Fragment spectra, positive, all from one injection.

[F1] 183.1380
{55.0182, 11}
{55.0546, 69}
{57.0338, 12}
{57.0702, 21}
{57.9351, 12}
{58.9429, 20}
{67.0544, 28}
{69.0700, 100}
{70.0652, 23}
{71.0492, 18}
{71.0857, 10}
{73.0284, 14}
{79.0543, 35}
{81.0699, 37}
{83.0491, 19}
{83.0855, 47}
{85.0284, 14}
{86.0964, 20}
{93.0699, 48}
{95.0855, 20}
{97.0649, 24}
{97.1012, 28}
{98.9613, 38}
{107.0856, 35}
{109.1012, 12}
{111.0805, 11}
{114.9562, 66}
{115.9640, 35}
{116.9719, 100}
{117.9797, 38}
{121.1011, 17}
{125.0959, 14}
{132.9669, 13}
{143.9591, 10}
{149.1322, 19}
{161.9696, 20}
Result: Fragments with one fitting formula: 149.1322 C11H17+, 125.0959 C8H13O+, 121.1011 C9H13+, 111.0805 C7H11O+, 109.1012 C8H13+, 107.0856 C8H11+, 97.1012 C7H13+, 97.0649 C6H9O+, 95.0855 C7H11+, 93.0699 C7H9+, 85.0284 C4H5O2+, 83.0855 C6H11+, 83.0491 C5H7O+, 81.0699 C6H9+, 79.0543 C6H7+, 73.0284 C3H5O2+, 71.0857 C5H11+, 71.0492 C4H7O+, 69.0700 C5H9+, 67.0544 C5H7+, 57.0702 C4H9+, 57.0338 C3H5O+, 55.0546 C4H7+, 55.0182 C3H3O+. Elutes at 10 s.

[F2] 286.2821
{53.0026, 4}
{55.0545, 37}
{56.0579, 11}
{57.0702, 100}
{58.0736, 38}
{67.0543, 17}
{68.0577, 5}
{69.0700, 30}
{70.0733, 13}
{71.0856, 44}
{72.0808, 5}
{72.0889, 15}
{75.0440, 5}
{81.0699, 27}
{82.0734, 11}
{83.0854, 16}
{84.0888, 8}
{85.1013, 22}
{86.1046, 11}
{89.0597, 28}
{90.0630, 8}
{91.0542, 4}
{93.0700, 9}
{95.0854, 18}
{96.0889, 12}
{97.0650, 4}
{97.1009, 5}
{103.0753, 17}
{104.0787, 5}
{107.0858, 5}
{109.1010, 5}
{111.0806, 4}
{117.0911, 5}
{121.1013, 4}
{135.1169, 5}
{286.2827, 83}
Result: [M+H]+ of C18H36O2; a weak lead is stearic acid, CCCCCCCCCCCCCCCCCC(=O)O or something close to it. What was isolated is the M+1 isotope of that ion. (p = 0.60). Elutes at 10 s.

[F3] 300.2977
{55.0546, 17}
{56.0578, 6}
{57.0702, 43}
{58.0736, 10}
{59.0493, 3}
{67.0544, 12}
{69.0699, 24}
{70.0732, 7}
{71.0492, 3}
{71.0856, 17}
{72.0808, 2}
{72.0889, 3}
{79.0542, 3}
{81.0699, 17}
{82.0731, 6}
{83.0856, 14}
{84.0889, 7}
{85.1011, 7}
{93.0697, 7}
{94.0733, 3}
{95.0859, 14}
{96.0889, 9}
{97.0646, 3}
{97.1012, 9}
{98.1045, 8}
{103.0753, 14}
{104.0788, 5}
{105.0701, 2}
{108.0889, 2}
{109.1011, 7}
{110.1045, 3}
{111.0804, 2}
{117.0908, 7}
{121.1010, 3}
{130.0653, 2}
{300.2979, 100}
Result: Fragments with one fitting formula: 97.1012 C7H13+, 97.0646 C6H9O+, 95.0859 C7H11+, 93.0697 C7H9+, 85.1011 C6H13+, 83.0856 C6H11+, 81.0699 C6H9+, 79.0542 C6H7+, 71.0856 C5H11+, 71.0492 C4H7O+, 69.0699 C5H9+, 67.0544 C5H7+, 59.0493 C3H7O+, 57.0702 C4H9+, 55.0546 C4H7+. Elutes at 10 s.

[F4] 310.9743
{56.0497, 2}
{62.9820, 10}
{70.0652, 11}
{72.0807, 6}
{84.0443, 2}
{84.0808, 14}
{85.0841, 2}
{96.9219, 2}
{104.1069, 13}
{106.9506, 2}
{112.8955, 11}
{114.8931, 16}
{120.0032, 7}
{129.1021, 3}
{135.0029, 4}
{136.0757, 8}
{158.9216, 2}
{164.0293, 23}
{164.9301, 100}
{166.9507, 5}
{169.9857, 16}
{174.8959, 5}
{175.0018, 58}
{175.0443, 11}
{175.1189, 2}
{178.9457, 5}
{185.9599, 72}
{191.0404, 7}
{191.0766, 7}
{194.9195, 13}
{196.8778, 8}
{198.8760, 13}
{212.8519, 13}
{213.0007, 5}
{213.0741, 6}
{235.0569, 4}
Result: Fragments with one fitting formula: 104.1069 C5H14NO+, 84.0808 C5H10N+, 72.0807 C4H10N+, 70.0652 C4H8N+. Elutes at 18 s.

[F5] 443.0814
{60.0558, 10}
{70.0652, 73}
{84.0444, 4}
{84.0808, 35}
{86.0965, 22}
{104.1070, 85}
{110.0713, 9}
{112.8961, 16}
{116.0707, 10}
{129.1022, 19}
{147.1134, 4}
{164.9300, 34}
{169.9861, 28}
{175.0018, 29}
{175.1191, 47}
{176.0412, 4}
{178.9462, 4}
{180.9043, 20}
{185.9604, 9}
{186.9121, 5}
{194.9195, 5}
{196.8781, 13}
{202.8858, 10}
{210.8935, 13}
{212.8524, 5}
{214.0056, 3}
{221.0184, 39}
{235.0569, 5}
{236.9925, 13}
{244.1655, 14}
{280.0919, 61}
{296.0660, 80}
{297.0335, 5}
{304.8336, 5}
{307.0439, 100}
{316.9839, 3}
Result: Fragments with one fitting formula: 129.1022 C6H13N2O+, 116.0707 C5H10NO2+, 110.0713 C5H8N3+, 104.1070 C5H14NO+, 86.0965 C5H12N+, 84.0808 C5H10N+, 70.0652 C4H8N+. Often a marker: 104.1070 (choline), 86.0965 (leucine or isoleucine immonium), 84.0808 (lysine or pipecolate immonium); isomers are possible. Elutes at 19 s.

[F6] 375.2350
{55.0546, 2} "C4H7+"
{56.0498, 5} "C3H6N+"
{58.0654, 2} "C3H8N+"
{60.0559, 11}
{70.0652, 30} "C4H8N+"
{72.0808, 32} "C4H10N+"
{74.0601, 8} "C3H8NO+"
{84.0444, 5} "C4H6NO+"
{84.0808, 17} "C5H10N+"
{86.0964, 6} "C5H12N+"
{101.0710, 9} "C4H9N2O+"
{102.0550, 2} "C4H8NO2+"
{110.0965, 2} "C7H12N+"
{112.0869, 5} "C5H10N3+"
{114.1027, 2} "C5H12N3+"
{115.0866, 5} "C5H11N2O+"
{116.0706, 13} "C5H10NO2+"
{128.1070, 7} "C7H14NO+"
{129.1022, 16} "C6H13N2O+"
{130.0864, 6} "C6H12NO2+"
{130.0976, 4} "C5H12N3O+"
{142.0975, 4} "C6H12N3O+"
{147.1128, 6} "C6H15N2O2+"
{155.1176, 2} "C8H15N2O+"
{158.0924, 10} "C6H12N3O2+"
{168.9640, 2}
{169.9857, 4}
{173.1285, 35} "C8H17N2O2+"
{175.1189, 32} "C6H15N4O2+"
{196.8784, 2}
{201.1236, 7} "C9H17N2O3+"
{257.1610, 2} "C11H21N4O3+"
{260.1976, 2} "C12H26N3O3+"
{331.2086, 5} "C13H27N6O4+ (C2H4O lost)"
{357.2131, 2}
{375.2354, 100} "precursor"
Result: [M+H]+ of C15H30N6O5; a weak lead is threonylvalylarginine, CC(C)C(NC(=O)C(N)C(C)O)C(=O)NC(CCCN=C(N)N)C(=O)O or something close to it. Class: Polypeptides. (p = 0.51). Elutes at 20 s.
Ranked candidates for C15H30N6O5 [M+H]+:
- threonylvalylarginine, CC(C)C(NC(=O)C(N)C(C)O)C(=O)NC(CCCN=C(N)N)C(=O)O 0.39
- something else 0.61

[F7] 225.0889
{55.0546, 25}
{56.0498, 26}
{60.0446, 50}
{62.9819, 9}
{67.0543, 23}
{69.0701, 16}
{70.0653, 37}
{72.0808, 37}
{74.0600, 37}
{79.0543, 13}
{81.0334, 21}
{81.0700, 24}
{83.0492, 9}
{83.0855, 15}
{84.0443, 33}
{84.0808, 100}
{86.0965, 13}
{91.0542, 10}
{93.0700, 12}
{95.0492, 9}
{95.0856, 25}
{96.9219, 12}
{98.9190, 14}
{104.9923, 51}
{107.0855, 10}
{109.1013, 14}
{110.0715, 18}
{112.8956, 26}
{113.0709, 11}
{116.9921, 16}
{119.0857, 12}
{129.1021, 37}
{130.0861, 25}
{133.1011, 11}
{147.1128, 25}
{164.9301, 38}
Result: Fragments with one fitting formula: 147.1128 C6H15N2O2+, 133.1011 C10H13+, 130.0861 C6H12NO2+, 129.1021 C6H13N2O+, 119.0857 C9H11+, 113.0709 C5H9N2O+, 110.0715 C5H8N3+, 107.0855 C8H11+, 95.0856 C7H11+, 95.0492 C6H7O+, 93.0700 C7H9+, 91.0542 C7H7+, 86.0965 C5H12N+, 84.0808 C5H10N+, 84.0443 C4H6NO+, 83.0855 C6H11+, 83.0492 C5H7O+, 81.0700 C6H9+, 81.0334 C5H5O+, 79.0543 C6H7+, 74.0600 C3H8NO+, 72.0808 C4H10N+, 70.0653 C4H8N+, 69.0701 C5H9+, 67.0543 C5H7+, 60.0446 C2H6NO+, 56.0498 C3H6N+, 55.0546 C4H7+. Often a marker: 110.0715 (histidine immonium), 84.0808 (lysine or pipecolate immonium), 84.0443 (glutamate or glutamine fragment); isomers are possible. Elutes at 21 s.

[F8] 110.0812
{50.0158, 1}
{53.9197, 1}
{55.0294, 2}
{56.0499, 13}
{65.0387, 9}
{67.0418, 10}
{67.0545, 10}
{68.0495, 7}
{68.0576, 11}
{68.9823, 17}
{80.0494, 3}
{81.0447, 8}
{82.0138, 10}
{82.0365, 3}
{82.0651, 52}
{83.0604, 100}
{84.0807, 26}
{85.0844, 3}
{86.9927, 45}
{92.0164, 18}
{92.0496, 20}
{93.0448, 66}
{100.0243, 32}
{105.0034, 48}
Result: Neutral losses: 3 H2O to 56.0499. Elutes at 22 s.

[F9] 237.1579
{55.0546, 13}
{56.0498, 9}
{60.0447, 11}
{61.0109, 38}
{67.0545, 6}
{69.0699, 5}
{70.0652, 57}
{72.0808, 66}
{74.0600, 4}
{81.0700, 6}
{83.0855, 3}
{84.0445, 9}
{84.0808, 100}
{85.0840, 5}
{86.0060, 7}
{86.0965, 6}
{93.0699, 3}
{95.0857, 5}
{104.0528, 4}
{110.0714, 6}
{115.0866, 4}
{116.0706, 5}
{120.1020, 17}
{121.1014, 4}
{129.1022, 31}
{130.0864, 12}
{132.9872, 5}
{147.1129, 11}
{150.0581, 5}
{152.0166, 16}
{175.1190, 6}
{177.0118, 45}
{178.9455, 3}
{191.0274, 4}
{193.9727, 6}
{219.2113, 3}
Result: Fragments with one fitting formula: 147.1129 C6H15N2O2+, 130.0864 C6H12NO2+, 129.1022 C6H13N2O+, 120.1020 C5H14NO2+, 116.0706 C5H10NO2+, 86.0965 C5H12N+, 84.0808 C5H10N+, 84.0445 C4H6NO+, 81.0700 C6H9+, 72.0808 C4H10N+, 70.0652 C4H8N+, 69.0699 C5H9+, 67.0545 C5H7+, 60.0447 C2H6NO+, 56.0498 C3H6N+, 55.0546 C4H7+. Often a marker: 84.0808 (lysine or pipecolate immonium), 70.0652 (proline immonium); isomers are possible. Elutes at 22 s.

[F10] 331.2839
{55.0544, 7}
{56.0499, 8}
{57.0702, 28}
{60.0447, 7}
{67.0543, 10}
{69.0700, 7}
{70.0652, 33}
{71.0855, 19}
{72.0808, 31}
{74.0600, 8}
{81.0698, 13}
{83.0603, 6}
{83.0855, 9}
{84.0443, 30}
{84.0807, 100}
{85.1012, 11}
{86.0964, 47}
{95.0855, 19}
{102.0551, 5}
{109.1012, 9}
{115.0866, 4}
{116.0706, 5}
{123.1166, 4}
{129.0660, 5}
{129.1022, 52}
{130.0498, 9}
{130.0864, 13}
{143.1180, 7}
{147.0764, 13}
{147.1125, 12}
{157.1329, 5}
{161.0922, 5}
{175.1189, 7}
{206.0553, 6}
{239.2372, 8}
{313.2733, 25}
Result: Neutral losses: H2O to 313.2733. Fragments with one fitting formula: 130.0864 C6H12NO2+, 130.0498 C5H8NO3+, 129.1022 C6H13N2O+, 116.0706 C5H10NO2+, 109.1012 C8H13+, 95.0855 C7H11+, 86.0964 C5H12N+, 85.1012 C6H13+, 84.0807 C5H10N+, 84.0443 C4H6NO+, 83.0855 C6H11+, 83.0603 C4H7N2+, 81.0698 C6H9+, 74.0600 C3H8NO+, 72.0808 C4H10N+, 71.0855 C5H11+, 70.0652 C4H8N+, 69.0700 C5H9+, 67.0543 C5H7+, 60.0447 C2H6NO+, 57.0702 C4H9+, 56.0499 C3H6N+, 55.0544 C4H7+. Often a marker: 86.0964 (leucine or isoleucine immonium), 84.0807 (lysine or pipecolate immonium), 84.0443 (glutamate or glutamine fragment); isomers are possible. Elutes at 38 s.

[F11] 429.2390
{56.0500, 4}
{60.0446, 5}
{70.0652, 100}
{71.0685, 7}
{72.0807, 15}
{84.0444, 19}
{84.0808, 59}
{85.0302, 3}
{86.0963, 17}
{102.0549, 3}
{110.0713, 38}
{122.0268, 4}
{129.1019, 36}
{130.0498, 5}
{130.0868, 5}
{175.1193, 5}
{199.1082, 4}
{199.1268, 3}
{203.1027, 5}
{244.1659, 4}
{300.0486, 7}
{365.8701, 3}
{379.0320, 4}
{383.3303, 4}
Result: Fragments with one fitting formula: 130.0498 C5H8NO3+, 129.1019 C6H13N2O+, 110.0713 C5H8N3+, 86.0963 C5H12N+, 84.0808 C5H10N+, 84.0444 C4H6NO+, 72.0807 C4H10N+, 70.0652 C4H8N+, 60.0446 C2H6NO+. Often a marker: 110.0713 (histidine immonium), 86.0963 (leucine or isoleucine immonium), 84.0808 (lysine or pipecolate immonium); isomers are possible. Elutes at 39 s.

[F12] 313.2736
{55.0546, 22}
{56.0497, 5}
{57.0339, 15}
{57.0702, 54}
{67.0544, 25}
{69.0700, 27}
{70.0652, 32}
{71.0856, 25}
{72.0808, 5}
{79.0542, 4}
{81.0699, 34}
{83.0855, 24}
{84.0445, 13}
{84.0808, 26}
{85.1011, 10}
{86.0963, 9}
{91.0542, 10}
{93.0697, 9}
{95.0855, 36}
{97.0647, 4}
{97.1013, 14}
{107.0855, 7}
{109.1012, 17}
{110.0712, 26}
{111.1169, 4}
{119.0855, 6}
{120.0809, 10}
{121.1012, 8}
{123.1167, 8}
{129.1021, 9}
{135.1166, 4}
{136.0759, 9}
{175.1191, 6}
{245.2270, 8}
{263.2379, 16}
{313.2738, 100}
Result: Fragments with one fitting formula: 123.1167 C9H15+, 111.1169 C8H15+, 110.0712 C5H8N3+, 109.1012 C8H13+, 107.0855 C8H11+, 97.1013 C7H13+, 97.0647 C6H9O+, 95.0855 C7H11+, 93.0697 C7H9+, 91.0542 C7H7+, 86.0963 C5H12N+, 85.1011 C6H13+, 84.0808 C5H10N+, 84.0445 C4H6NO+, 83.0855 C6H11+, 81.0699 C6H9+, 79.0542 C6H7+, 72.0808 C4H10N+, 71.0856 C5H11+, 70.0652 C4H8N+, 69.0700 C5H9+, 67.0544 C5H7+, 57.0702 C4H9+, 57.0339 C3H5O+, 56.0497 C3H6N+, 55.0546 C4H7+. Often a marker: 110.0712 (histidine immonium), 91.0542 (benzyl or tropylium), 86.0963 (leucine or isoleucine immonium); isomers are possible. Elutes at 40 s.

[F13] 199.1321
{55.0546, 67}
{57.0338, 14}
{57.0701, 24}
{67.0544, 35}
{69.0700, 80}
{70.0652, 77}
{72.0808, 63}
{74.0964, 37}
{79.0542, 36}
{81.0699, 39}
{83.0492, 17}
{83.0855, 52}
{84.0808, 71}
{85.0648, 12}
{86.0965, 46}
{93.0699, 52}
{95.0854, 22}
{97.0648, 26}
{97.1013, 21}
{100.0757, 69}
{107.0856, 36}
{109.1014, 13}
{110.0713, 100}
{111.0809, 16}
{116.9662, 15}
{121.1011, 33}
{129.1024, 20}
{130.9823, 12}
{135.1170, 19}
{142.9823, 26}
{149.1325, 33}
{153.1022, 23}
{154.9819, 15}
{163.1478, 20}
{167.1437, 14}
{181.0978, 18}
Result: Neutral losses: CH2O2 + H2O to 135.1170. Fragments with one fitting formula: 153.1022 C8H13N2O+, 149.1325 C11H17+, 135.1170 C10H15+, 129.1024 C6H13N2O+, 121.1011 C9H13+, 111.0809 C7H11O+, 110.0713 C5H8N3+, 109.1014 C8H13+, 107.0856 C8H11+, 97.1013 C7H13+, 97.0648 C6H9O+, 95.0854 C7H11+, 93.0699 C7H9+, 85.0648 C5H9O+, 83.0855 C6H11+, 83.0492 C5H7O+, 81.0699 C6H9+, 79.0542 C6H7+, 74.0964 C4H12N+, 69.0700 C5H9+, 67.0544 C5H7+, 57.0701 C4H9+, 57.0338 C3H5O+, 55.0546 C4H7+. Often a marker: 110.0713 (histidine immonium); isomers are possible. Elutes at 43 s.

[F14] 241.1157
{55.0546, 16} "C4H7+"
{57.0702, 14} "C4H9+"
{58.0654, 10} "C3H8N+"
{67.0544, 16} "C5H7+"
{69.0700, 19} "C5H9+"
{70.0652, 29} "C4H8N+"
{71.0493, 5} "C4H7O+"
{72.0809, 9} "C4H10N+"
{79.0542, 11} "C6H7+"
{81.0699, 19} "C6H9+"
{83.0490, 6} "C5H7O+"
{83.0856, 12} "C6H11+"
{84.0444, 20} "C4H6NO+"
{84.0808, 39} "C5H10N+"
{86.0965, 9} "C5H12N+"
{93.0700, 14} "C7H9+"
{95.0856, 17} "C7H11+"
{97.0648, 7} "C6H9O+"
{97.1012, 7} "C7H13+"
{107.0855, 11} "C8H11+"
{109.1013, 9} "C8H13+"
{110.0713, 15}
{120.0115, 6}
{120.0808, 42} "C8H10N+"
{121.1012, 9} "C9H13+"
{123.1166, 6} "C9H15+"
{128.0318, 25} "C3H7NNaO3+"
{129.1023, 13} "C6H13N2O+"
{130.0861, 9} "C6H12NO2+"
{131.0863, 5}
{135.1170, 8}
{142.9481, 7}
{144.0809, 5}
{205.1953, 5}
{223.1699, 5}
{241.1154, 100} "precursor"
Result: Likely formula C9H18N2O4 ([M+Na]+, ion C9H18N2NaO4+). Class: Carboxylic acids and derivatives. (p = 0.89). Elutes at 47 s.

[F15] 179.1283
{55.0545, 14} "C4H7+"
{56.9650, 10}
{67.0544, 61} "C5H7+"
{69.0700, 16} "C5H9+"
{70.0652, 100} "C4H8N+"
{73.0284, 8}
{76.0216, 24}
{79.0543, 28} "C6H7+"
{81.0334, 8}
{81.0699, 74} "C6H9+ (C3H6N4 lost)"
{84.0808, 64} "C5H10N+ (C4H5N3 lost)"
{86.0964, 68} "C5H12N+ (C4H3N3 lost)"
{91.0543, 34} "C7H7+ (C2H8N4 lost)"
{93.0700, 19} "C7H9+ (C2H6N4 lost)"
{95.0490, 14}
{95.0855, 56} "C7H11+ (C2H4N4 lost)"
{105.0698, 29}
{109.0648, 11}
{109.1012, 19}
{110.0713, 11} "C5H8N3+ (C4H7N lost)"
{119.0492, 13}
{119.0854, 39}
{121.1011, 9}
{123.0806, 9}
{129.1022, 14}
{130.0863, 10}
{133.0068, 8}
{133.0646, 9}
{133.1011, 29}
{135.1167, 10}
{137.0597, 10}
{147.0437, 21}
{147.1130, 12}
{151.0870, 8}
{161.0427, 8}
{161.1325, 25}
Result: Best ion formula, uncertain: C9H15N4+. This spectrum alone may not be enough to confirm it. (p = 0.55). Elutes at 49 s.

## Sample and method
Organism: Mus musculus
Acquired on: Q Exactive
Preparation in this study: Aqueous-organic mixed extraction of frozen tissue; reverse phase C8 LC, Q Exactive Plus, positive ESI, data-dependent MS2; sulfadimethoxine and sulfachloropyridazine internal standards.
Health: healthy
Setting: 7.5 cm from anus
Material: large intestine tissue
Treatment: uninfected control
Method: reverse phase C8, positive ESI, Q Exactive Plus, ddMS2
Time: 89 days post infection
Data set: Mice GIMap Large-Intestine Positive
